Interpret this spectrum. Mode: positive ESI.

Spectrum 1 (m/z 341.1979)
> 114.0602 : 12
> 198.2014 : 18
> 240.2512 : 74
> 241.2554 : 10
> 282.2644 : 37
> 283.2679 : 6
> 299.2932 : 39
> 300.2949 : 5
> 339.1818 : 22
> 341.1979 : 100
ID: Best ion formula, uncertain: C18H29O6+. May be an in-source fragment. Some main peaks are unassigned, so the spectrum may be mixed. RT 337 s.

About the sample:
Organism: Sarcophyton glaucum
Instrument: maXis
Study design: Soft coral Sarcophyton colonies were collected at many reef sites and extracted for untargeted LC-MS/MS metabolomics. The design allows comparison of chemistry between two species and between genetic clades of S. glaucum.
Latitude and longitude as deposited: 6.98 N, 134.22 E
Material: soft coral tissue, dried
Extract: dichloromethane-methanol (1:1)
Genotype: clade F
Method: C18 reverse phase, ESI positive, maXis
Title: Sarcophyton coral samples from Palau
Tags: coral
MassIVE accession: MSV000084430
